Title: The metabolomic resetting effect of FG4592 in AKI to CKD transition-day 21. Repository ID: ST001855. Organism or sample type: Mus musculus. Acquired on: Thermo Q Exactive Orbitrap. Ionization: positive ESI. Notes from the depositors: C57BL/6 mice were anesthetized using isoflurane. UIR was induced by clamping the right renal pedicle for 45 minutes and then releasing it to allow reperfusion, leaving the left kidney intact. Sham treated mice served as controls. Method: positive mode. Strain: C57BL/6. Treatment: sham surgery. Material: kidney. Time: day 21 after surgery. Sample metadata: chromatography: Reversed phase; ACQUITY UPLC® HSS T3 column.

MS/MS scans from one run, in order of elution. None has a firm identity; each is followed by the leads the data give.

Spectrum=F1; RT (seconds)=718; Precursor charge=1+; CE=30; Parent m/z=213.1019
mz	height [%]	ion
81.070	1	C6H9+
92.050	4	C6H6N+
93.058	1
95.086	2
107.061	1	C6H7N2+
131.930	1
135.055	2	C7H7N2O+ loss of C6H6
136.063	12	C7H8N2O+•
149.940	3
168.080	1	C12H10N+ loss of CH3NO
183.092	1	C12H11N2+ loss of CH2O
184.099	2	C12H12N2+•
185.107	2	C12H13N2+ loss of CO
213.102	100	C13H13N2O+ precursor
Assignment: Tentatively N-(4-anilinophenyl)formamide, O=CNc1ccc(Nc2ccccc2)cc1 (C13H12N2O, [M+H]+). Likely class: Benzene and substituted derivatives. Estimated probability 0.69.
Chance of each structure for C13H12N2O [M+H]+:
- 0.69 N-(4-anilinophenyl)formamide, O=CNc1ccc(Nc2ccccc2)cc1
- 0.31 not listed

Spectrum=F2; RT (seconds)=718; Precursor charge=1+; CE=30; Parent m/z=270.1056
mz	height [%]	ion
149.029	1
178.056	2	C9H10N2S+•
184.100	7	C12H12N2+•
185.107	3	C12H13N2+ loss of C3H3NS
194.115	1
203.103	1
225.084	1
227.064	1	C13H11N2S+ loss of C2H5N
240.071	3	C14H12N2S+•
241.075	1
255.082	13	C14H13N3S+•
256.086	1
270.106	100	C15H16N3S+ precursor
Assignment: Best ion formula, uncertain: C15H16N3S+. Estimated probability 0.72.

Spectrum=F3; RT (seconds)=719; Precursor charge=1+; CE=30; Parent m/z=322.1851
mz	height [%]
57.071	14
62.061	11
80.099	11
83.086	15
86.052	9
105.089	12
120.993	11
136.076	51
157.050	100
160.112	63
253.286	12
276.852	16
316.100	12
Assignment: Small ions: 160.112 C11H14N+, 136.076 C8H10NO+.

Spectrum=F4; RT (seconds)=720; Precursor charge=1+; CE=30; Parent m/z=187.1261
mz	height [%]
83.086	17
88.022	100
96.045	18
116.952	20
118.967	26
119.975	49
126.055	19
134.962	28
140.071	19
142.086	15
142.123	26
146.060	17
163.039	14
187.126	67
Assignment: Unknown. The spectrum may be mixed.

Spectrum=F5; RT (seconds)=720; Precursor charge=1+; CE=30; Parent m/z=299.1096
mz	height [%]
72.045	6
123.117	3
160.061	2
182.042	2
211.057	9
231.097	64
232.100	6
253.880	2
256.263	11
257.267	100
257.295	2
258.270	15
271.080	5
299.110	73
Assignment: Ion formula C12H20NaO7+; adduct and structure open.

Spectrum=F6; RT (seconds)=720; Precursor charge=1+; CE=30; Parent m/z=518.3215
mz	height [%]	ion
71.086	4
84.081	5	C5H10N+
86.097	24	C5H12N+
102.092	5	C5H12NO+
104.107	5	C5H14NO+
146.982	100	C2H5NaO4P+
164.992	2
167.055	2
299.062	6
313.274	60	C19H37O3+
314.277	8
361.192	10
417.254	5
459.248	18	C21H41NaO7P+ loss of C3H9N
Assignment: Tentatively the lipid LPC 16:0 (C24H50NO7P, [M+Na]+). Estimated probability 0.60.

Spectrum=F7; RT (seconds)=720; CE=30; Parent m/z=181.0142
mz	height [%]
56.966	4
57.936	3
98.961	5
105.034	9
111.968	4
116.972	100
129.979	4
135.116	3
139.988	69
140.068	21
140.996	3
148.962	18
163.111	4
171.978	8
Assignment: Reads as inorganic or metal-containing ion. Estimated probability 0.80.

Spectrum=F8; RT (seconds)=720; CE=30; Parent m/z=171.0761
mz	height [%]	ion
72.045	10	C3H6NO+ loss of C4H5NO2
83.086	3
84.045	56	C4H6NO+ loss of C3H5NO2
85.048	2
89.071	21	C3H9N2O+ loss of C4H2O2
109.101	1
111.117	1
129.066	1
130.050	100	C5H8NO3+ loss of C2H3N
130.966	1
131.053	3
146.961	1
148.977	6
171.076	1	C7H11N2O3+ precursor
Assignment: Tentatively Aceglutamide, CC(=O)NC(CCC(N)=O)C(=O)O (C7H12N2O4, [M+H-H2O]+). Estimated probability 0.54. The spectrum may be mixed.
Chance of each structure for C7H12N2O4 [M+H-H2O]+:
- 0.54 Aceglutamide, CC(=O)NC(CCC(N)=O)C(=O)O
- 0.46 not listed

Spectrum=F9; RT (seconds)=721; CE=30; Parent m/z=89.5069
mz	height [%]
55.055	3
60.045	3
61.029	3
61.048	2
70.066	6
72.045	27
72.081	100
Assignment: No confident match or formula. The spectrum may be mixed.

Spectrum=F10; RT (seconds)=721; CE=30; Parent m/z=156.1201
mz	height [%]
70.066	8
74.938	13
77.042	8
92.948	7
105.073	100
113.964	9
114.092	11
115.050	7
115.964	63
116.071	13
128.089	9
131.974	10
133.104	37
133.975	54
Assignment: Unknown. The spectrum may be mixed.

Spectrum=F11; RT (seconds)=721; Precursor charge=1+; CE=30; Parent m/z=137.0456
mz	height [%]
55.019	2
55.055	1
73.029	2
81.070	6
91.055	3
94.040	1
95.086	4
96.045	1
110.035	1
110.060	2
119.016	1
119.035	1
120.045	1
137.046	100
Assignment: Ion formula C5H5N4O+; adduct and structure open.

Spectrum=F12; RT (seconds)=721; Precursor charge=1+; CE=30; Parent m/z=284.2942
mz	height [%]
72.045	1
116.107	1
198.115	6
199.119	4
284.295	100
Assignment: Ion formula C18H38NO+; adduct and structure open. This scan alone may not settle the call.

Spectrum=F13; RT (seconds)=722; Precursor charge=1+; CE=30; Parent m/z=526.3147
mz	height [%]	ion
71.087	8	C5H11+
88.040	47	C3H6NO2+
95.086	7	C7H11+
104.107	29	C5H14NO+
105.111	6
106.050	23	C3H8NO3+
113.096	6	C7H13O+
155.010	30	C3H8O5P+
173.021	7	C3H10O6P+
184.073	58	C5H15NO4P+
185.078	17
341.305	100	C21H41O3+
342.309	11
354.302	8
Assignment: Tentatively the lipid LPS 18:0 (C24H48NO9P, [M+H]+). Estimated probability 0.92.

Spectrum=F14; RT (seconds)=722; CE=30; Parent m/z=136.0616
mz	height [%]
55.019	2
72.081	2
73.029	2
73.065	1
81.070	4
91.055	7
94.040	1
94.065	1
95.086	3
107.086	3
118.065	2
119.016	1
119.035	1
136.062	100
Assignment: Best ion formula, uncertain: C5H6N5+.

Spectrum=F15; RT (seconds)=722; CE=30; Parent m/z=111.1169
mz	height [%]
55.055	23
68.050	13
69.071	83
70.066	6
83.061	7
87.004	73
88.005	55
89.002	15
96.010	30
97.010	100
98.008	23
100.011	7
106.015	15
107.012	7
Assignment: Best ion formula, uncertain: C8H15+. Much of the strong signal is not assigned to this ion. The spectrum may be mixed.

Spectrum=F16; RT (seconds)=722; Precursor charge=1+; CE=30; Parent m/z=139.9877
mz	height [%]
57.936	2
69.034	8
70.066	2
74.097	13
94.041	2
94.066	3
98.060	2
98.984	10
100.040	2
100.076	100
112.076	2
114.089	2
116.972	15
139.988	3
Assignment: Unknown.

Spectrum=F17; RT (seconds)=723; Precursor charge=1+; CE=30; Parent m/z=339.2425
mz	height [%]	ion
57.071	5	C4H9+
69.070	3	C5H9+
71.086	6	C5H11+
81.070	3	C6H9+
83.086	4	C6H11+
182.084	6	C12H10N2+•
197.107	3	C13H13N2+
210.116	3	C14H14N2+•
227.118	23	C14H15N2O+
231.098	3
240.125	22	C15H16N2O+•
241.133	12
308.225	3	C21H28N2+•
339.243	100	C22H31N2O+ precursor
Assignment: Best ion formula, uncertain: C22H31N2O+. Estimated probability 0.81.

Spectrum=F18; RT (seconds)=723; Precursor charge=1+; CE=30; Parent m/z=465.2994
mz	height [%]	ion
69.071	84	C5H9+
95.086	42	C7H11+
97.065	36	C6H9O+
113.096	62	C7H13O+
125.096	33	C8H13O+
211.112	33	C15H15O+
253.195	70	C19H25+
282.198	97	C20H26O+•
294.316	49
295.206	48	C21H27O+
297.220	100
325.251	42
367.191	64	C23H27O4+ loss of C7H14
403.300	46	C29H39O+ loss of CH2O3
Assignment: Best ion formula, uncertain: C30H41O4+. Estimated probability 0.78.

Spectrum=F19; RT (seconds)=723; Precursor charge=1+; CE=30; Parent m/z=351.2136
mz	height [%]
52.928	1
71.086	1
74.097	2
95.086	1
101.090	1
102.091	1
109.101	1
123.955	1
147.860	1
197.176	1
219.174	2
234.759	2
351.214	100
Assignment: Ion formula C18H32NaO5+; adduct and structure open. This ion alone may not settle the call.

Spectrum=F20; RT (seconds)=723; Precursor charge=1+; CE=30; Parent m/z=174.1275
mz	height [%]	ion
57.071	9	C4H9+
62.061	14
71.086	10	C5H11+
86.097	56	C5H12N+ loss of C7H4
114.055	7
118.065	5	C8H8N+ loss of C4H8
128.071	6
128.107	13
132.081	9	C9H10N+ loss of C3H6
132.102	16
145.097	6
146.081	7
151.940	11
174.127	100	C12H16N+ precursor
Assignment: Best ion formula, uncertain: C12H16N+. Estimated probability 0.56. The spectrum may be mixed.
Chance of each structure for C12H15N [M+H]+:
- 0.07 3-(2-methylpropyl)-1H-indole, CC(C)Cc1c[nH]c2ccccc12
- 0.06 3-butyl-1H-indole, CCCCc1c[nH]c2ccccc12
- 0.87 not listed

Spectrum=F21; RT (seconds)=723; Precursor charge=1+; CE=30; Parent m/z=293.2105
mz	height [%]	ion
67.055	38	C5H7+
81.070	28	C6H9+
83.086	21	C6H11+
93.070	22	C7H9+
95.086	27	C7H11+
107.086	54	C8H11+
119.086	22	C9H11+
121.101	26	C9H13+
133.101	29	C10H13+
149.096	59	C10H13O+
151.112	22	C10H15O+
163.111	21	C11H15O+
249.132	100
275.201	87	C18H27O2+ loss of H2O
Assignment: Ion formula C18H29O3+; adduct and structure open. Estimated probability 0.99.

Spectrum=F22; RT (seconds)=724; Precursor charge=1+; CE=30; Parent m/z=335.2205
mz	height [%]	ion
67.055	37	C5H7+
81.071	52	C6H9+
95.086	44	C7H11+
107.086	20	C8H11+
109.065	22	C7H9O+
109.101	21	C8H13+
133.101	19	C10H13+
227.179	23	C17H23+
229.196	22
245.190	53	C17H25O+ loss of C3H6O3
271.205	22
281.189	20
299.200	52
335.220	100	C20H31O4+ precursor
Assignment: Best ion formula, uncertain: C20H31O4+. Estimated probability 0.86.
Chance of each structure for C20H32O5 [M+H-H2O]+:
- 0.07 Prostaglandin H2, CCCCCC(O)C=CC1C2CC(OO2)C1CC=CCCCC(=O)O
- 0.04 Prostaglandin E2, CCCCCC(O)C=CC1C(O)CC(=O)C1CC=CCCCC(=O)O
- 0.89 not listed

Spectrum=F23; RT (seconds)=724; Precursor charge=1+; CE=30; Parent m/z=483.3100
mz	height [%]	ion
69.071	9	C5H9+
86.097	8
104.107	100
105.110	8
113.096	16	C7H13O+
115.075	9	C6H11O2+
125.096	20	C8H13O+
184.074	14	C9H12O4+•
187.111	8	C13H15O+
271.206	17	C19H27O+
282.197	25	C20H26O+•
297.221	29	C21H29O+
325.250	8
341.302	9
Assignment: Best ion formula, uncertain: C30H43O5+. This ion alone may not settle the call. Estimated probability 0.64.

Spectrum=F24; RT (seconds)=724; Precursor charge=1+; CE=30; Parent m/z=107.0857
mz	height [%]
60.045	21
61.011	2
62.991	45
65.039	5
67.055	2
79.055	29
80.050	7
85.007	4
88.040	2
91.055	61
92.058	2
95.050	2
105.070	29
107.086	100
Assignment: Ion formula C8H11+; adduct and structure open.

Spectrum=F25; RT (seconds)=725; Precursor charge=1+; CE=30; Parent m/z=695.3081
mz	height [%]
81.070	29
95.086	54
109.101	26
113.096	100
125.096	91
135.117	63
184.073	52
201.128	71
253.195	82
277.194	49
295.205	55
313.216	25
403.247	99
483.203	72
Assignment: Small ions: 135.117 C10H15+, 125.096 C8H13O+, 113.096 C7H13O+, 109.101 C8H13+, 95.086 C7H11+, 81.070 C6H9+.

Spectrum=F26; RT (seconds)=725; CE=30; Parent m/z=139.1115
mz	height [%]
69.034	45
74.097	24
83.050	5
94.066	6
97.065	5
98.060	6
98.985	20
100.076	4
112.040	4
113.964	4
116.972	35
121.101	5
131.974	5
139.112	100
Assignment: Likely formula C9H14O ([M+H]+, ion C9H15O+).

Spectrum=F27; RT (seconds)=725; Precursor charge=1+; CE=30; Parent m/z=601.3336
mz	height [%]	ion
57.071	9	C4H9+
71.086	10	C5H11+
81.070	6	C6H9+
83.086	4	C6H11+
85.102	7	C6H13+
95.086	10	C7H11+
97.101	6	C7H13+
98.985	6	H4O4P+
102.092	8
109.101	7	C8H13+
123.117	4	C9H15+
155.010	27	C3H8O5P+
341.304	100	C21H41O3+
342.308	12
Assignment: Likely the lipid LPI 18:0 (C27H53O12P, [M+H]+). Estimated probability 0.73.

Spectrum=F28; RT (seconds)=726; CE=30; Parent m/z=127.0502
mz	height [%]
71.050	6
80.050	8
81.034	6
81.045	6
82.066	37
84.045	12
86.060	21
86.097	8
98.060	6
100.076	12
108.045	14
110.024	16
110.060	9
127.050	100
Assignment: Likely formula C5H6N2O2 ([M+H]+, ion C5H7N2O2+). The spectrum may be mixed.

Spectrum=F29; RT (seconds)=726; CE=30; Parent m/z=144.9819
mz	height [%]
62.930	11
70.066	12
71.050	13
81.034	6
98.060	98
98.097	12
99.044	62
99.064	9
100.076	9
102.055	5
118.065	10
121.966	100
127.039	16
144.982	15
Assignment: Not annotated. The spectrum may be mixed.
